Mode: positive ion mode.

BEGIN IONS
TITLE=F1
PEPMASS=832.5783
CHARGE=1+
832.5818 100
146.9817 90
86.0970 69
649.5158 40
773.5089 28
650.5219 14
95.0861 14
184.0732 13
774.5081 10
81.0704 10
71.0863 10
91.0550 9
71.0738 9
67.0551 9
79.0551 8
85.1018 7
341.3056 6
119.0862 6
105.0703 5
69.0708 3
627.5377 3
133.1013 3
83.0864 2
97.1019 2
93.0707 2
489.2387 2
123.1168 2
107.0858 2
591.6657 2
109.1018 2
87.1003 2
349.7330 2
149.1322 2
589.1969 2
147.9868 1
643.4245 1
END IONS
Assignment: Best ion formula, uncertain: C46H84NNaO8P+. Likely class: Glycerophospholipids. Retention time: 534 s.
Peaks:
  67.0551 C5H7+
  71.0863 C5H11+
  79.0551 C6H7+
  81.0704 C6H9+
  85.1018 C6H13+
  86.0970 C5H12N+
  91.0550 C7H7+
  95.0861 C7H11+
  105.0703 C8H9+
  119.0862 C9H11+
  146.9817 C2H5NaO4P+
  341.3056 C21H41O3+
  773.5089 C43H75NaO8P+ (C3H9N lost)
  774.5081 C42H74NNaO8P+ (C4H10 lost)
  832.5818 C46H84NNaO8P+ (precursor)

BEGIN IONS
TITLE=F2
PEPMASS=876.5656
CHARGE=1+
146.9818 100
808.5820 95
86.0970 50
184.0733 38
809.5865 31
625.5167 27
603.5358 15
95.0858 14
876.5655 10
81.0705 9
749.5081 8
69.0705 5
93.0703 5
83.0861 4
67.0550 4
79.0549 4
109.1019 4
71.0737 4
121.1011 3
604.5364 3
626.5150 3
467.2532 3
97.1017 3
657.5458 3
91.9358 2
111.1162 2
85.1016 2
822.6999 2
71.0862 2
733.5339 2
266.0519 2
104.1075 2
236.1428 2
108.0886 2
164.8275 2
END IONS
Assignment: Small ions: 95.0858 C7H11+, 86.0970 C5H12N+, 81.0705 C6H9+. Retention time: 532 s.

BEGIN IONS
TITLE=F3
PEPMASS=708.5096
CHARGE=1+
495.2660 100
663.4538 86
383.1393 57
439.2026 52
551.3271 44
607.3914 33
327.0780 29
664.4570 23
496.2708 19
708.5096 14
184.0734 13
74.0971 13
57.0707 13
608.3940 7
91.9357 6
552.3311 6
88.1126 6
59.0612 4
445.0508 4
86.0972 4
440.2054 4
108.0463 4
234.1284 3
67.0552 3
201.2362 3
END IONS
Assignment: Neutral losses: C2H7N to 663.4538. Small ions: 88.1126 C5H14N+, 74.0971 C4H12N+, 57.0707 C4H9+. Retention time: 515 s.

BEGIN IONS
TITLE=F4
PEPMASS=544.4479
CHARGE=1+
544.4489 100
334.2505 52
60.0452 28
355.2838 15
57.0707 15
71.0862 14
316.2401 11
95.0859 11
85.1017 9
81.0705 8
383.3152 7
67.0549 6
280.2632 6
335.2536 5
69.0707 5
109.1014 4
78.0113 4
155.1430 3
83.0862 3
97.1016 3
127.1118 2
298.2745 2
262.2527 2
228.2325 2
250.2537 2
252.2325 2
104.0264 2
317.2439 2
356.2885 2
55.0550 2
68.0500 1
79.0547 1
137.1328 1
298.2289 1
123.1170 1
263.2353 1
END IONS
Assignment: Candidate ion formulas, none certain: C31H63NO4P+ 0.77; C33H58N3O3+ 0.22. The first would be C31H62NO4P as [M+H]+. Assuming C31H63NO4P+: assigned ions: 334.2505 C17H37NO3P+, 280.2632 C18H34NO+, 155.1430 C10H19O+, 109.1014 C8H13+, 97.1016 C7H13+, 95.0859 C7H11+, 85.1017 C6H13+, 83.0862 C6H11+, 81.0705 C6H9+, 71.0862 C5H11+, 69.0707 C5H9+, 67.0549 C5H7+, 60.0452 C2H6NO+, 57.0707 C4H9+. Retention time: 526 s.

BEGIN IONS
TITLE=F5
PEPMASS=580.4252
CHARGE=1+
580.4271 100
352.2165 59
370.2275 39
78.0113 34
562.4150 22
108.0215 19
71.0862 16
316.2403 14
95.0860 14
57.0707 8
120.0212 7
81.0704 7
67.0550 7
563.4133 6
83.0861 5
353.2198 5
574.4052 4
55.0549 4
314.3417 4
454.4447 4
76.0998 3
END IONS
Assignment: Neutral losses: H2O to 562.4150. Small ions: 95.0860 C7H11+, 83.0861 C6H11+, 81.0704 C6H9+, 71.0862 C5H11+, 67.0550 C5H7+, 57.0707 C4H9+, 55.0549 C4H7+. Retention time: 530 s.

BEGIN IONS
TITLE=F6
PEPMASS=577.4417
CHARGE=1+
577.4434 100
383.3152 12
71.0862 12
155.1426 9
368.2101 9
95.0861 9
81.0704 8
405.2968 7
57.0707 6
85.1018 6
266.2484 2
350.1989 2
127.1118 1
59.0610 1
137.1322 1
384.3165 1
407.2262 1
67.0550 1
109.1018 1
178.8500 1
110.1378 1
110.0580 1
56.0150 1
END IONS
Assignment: Best ion formula, uncertain: C33H62NaO6+. Retention time: 535 s.
Peaks:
  57.0707 C4H9+
  67.0550 C5H7+
  71.0862 C5H11+
  81.0704 C6H9+
  85.1018 C6H13+
  95.0861 C7H11+
  109.1018 C8H13+
  127.1118 C8H15O+
  137.1322 C10H17+
  155.1426 C10H19O+
  405.2968 C23H42NaO4+
  577.4434 C33H62NaO6+ (precursor)

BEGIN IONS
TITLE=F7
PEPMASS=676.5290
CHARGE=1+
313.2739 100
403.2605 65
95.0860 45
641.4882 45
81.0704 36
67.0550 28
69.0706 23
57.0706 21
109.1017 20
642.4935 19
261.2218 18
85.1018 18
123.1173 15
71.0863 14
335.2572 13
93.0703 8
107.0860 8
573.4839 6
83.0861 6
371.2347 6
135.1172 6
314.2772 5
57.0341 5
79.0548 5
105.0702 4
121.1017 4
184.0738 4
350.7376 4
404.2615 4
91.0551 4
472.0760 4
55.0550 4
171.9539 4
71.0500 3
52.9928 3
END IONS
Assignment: Candidate ion formulas, none certain: C37H75NO7P+ 0.57. The first would be C37H74NO7P as [M+H]+. Assuming C37H75NO7P+: fragments: 641.4882 C37H70O6P+, 403.2605 C21H40O5P+, 371.2347 C20H36O4P+, 335.2572 C21H35O3+, 313.2739 C19H37O3+, 261.2218 C18H29O+, 184.0738 C5H15NO4P+, 135.1172 C10H15+, 123.1173 C9H15+, 121.1017 C9H13+, 109.1017 C8H13+, 107.0860 C8H11+, 105.0702 C8H9+, 95.0860 C7H11+, 93.0703 C7H9+, 85.1018 C6H13+, 83.0861 C6H11+, 81.0704 C6H9+, 79.0548 C6H7+, 71.0863 C5H11+, 69.0706 C5H9+, 67.0550 C5H7+, 57.0706 C4H9+, 57.0341 C3H5O+. Retention time: 522 s.

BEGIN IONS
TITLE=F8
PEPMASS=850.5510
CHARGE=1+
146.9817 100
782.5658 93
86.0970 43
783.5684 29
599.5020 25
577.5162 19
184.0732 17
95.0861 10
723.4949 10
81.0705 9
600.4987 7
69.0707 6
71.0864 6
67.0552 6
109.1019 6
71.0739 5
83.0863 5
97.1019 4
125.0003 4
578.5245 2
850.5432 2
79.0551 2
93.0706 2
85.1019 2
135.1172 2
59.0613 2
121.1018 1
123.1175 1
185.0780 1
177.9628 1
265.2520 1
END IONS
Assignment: Small ions: 109.1019 C8H13+, 95.0861 C7H11+, 86.0970 C5H12N+, 83.0863 C6H11+, 81.0705 C6H9+, 71.0864 C5H11+, 69.0707 C5H9+, 67.0552 C5H7+. Retention time: 525 s.

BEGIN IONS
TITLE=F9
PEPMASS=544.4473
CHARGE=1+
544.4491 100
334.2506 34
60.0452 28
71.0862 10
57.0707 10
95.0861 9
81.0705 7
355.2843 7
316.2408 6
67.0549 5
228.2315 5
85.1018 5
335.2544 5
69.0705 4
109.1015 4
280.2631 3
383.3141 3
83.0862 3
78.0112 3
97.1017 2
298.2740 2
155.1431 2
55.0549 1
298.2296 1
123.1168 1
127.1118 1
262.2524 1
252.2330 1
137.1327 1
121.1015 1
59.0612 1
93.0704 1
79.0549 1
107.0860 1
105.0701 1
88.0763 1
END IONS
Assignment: Candidate ion formulas, none certain: C31H63NO4P+ 0.74; C33H58N3O3+ 0.12. The first would be C31H62NO4P as [M+H]+. Assuming C31H63NO4P+: fragment formulas: 334.2506 C17H37NO3P+, 280.2631 C18H34NO+, 228.2315 C14H30NO+, 155.1431 C10H19O+, 109.1015 C8H13+, 97.1017 C7H13+, 95.0861 C7H11+, 85.1018 C6H13+, 83.0862 C6H11+, 81.0705 C6H9+, 71.0862 C5H11+, 69.0705 C5H9+, 67.0549 C5H7+, 60.0452 C2H6NO+, 57.0707 C4H9+. Retention time: 536 s.

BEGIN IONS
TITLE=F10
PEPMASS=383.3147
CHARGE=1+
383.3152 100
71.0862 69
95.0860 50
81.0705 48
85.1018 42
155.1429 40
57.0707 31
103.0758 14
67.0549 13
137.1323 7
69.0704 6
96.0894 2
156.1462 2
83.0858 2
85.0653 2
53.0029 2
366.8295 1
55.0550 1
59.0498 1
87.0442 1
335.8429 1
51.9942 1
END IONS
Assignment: Likely formula C23H44O5 ([M+H-H2O]+, ion C23H43O4+). Likely class: Glycerolipids. Retention time: 523 s.
Peaks:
  57.0707 C4H9+
  67.0549 C5H7+
  69.0704 C5H9+
  71.0862 C5H11+
  81.0705 C6H9+
  85.1018 C6H13+
  95.0860 C7H11+
  103.0758 C5H11O2+
  137.1323 C10H17+
  155.1429 C10H19O+
  383.3152 C23H43O4+ (precursor)

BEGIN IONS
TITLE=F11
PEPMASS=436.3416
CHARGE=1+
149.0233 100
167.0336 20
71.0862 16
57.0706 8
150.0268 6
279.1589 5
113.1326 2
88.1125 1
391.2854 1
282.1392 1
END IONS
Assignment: Likely formula C26H42O4 ([M+NH4]+, ion C26H46NO4+). Likely class: Benzene and substituted derivatives. Retention time: 517 s.
Peaks:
  57.0706 C4H9+
  71.0862 C5H11+
  149.0233 C8H5O3+
  167.0336 C8H7O4+
  279.1589 C16H23O4+
Ranked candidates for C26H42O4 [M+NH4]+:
  Dinonyl phthalate, CCCCCCCCCOC(=O)c1ccccc1C(=O)OCCCCCCCCC, p=11%
  Octyl decyl phthalate, CCCCCCCCCCOC(=O)c1ccccc1C(=O)OCCCCCCCC, p=5%
  1-O-heptyl 2-O-undecyl benzene-1,2-dicarboxylate, CCCCCCCCCCCOC(=O)c1ccccc1C(=O)OCCCCCCC, p=4%
  bis(2-ethylheptyl) benzene-1,2-dicarboxylate, CCCCCC(CC)COC(=O)c1ccccc1C(=O)OCC(CC)CCCCC, p=3%
  other, p=77%

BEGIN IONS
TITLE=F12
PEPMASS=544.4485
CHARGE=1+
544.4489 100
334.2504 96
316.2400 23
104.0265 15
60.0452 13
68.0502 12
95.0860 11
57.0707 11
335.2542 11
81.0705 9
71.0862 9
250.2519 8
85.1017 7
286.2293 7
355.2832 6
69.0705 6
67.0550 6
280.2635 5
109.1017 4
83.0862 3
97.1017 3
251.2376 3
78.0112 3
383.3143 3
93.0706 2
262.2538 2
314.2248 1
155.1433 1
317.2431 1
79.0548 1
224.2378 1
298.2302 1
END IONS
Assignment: Candidate ion formulas, none certain: C31H63NO4P+ 0.77. The first would be C31H62NO4P as [M+H]+. Assuming C31H63NO4P+: fragments: 334.2504 C17H37NO3P+, 280.2635 C18H34NO+, 250.2519 C17H32N+, 95.0860 C7H11+, 85.1017 C6H13+, 81.0705 C6H9+, 71.0862 C5H11+, 69.0705 C5H9+, 68.0502 C4H6N+, 67.0550 C5H7+, 60.0452 C2H6NO+, 57.0707 C4H9+. Retention time: 517 s.

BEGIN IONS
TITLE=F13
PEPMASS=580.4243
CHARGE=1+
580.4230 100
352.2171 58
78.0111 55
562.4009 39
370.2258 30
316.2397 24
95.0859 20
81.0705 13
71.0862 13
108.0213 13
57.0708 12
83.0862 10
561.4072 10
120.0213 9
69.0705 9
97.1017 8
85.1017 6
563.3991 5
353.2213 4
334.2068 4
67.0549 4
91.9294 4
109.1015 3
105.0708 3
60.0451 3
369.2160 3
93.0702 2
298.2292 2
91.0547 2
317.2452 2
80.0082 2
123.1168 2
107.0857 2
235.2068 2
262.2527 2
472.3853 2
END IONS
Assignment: Small ions: 109.1015 C8H13+, 97.1017 C7H13+, 95.0859 C7H11+, 85.1017 C6H13+, 83.0862 C6H11+, 81.0705 C6H9+, 71.0862 C5H11+, 69.0705 C5H9+, 67.0549 C5H7+, 57.0708 C4H9+. Retention time: 520 s.

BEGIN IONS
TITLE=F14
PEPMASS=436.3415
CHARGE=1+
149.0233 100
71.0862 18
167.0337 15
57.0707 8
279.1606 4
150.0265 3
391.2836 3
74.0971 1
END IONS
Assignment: Likely formula C26H42O4 ([M+NH4]+, ion C26H46NO4+). Likely class: Benzene and substituted derivatives. Retention time: 528 s.
Peaks:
  57.0707 C4H9+
  71.0862 C5H11+
  149.0233 C8H5O3+
  167.0337 C8H7O4+
Ranked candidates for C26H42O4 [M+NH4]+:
  Dinonyl phthalate, CCCCCCCCCOC(=O)c1ccccc1C(=O)OCCCCCCCCC, p=11%
  Octyl decyl phthalate, CCCCCCCCCCOC(=O)c1ccccc1C(=O)OCCCCCCCC, p=5%
  1-O-heptyl 2-O-undecyl benzene-1,2-dicarboxylate, CCCCCCCCCCCOC(=O)c1ccccc1C(=O)OCCCCCCC, p=4%
  bis(2-ethylheptyl) benzene-1,2-dicarboxylate, CCCCCC(CC)COC(=O)c1ccccc1C(=O)OCC(CC)CCCCC, p=3%
  other, p=77%

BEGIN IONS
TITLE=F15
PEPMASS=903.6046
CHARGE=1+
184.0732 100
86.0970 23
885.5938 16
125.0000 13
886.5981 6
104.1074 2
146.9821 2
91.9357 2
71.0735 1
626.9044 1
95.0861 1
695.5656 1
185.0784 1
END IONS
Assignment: Neutral losses: H2O to 885.5938. Small ions: 86.0970 C5H12N+. Retention time: 523 s.

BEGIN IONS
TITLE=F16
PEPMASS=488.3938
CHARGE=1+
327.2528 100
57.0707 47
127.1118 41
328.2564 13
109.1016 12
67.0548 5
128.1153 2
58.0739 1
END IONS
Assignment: Best ion formula, uncertain: C27H54NO6+. Retention time: 521 s.
Peaks:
  57.0707 C4H9+
  67.0548 C5H7+
  109.1016 C8H13+
  127.1118 C8H15O+
  327.2528 C19H35O4+

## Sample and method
Organism: Homo sapiens
Material: plasma
Extract: chloroform/methanol (2:1)
Data set: Metabolic detection of malignant brain gliomas through lipidomic analysis
Keywords: Malignant brain gliomas, Lipidomics
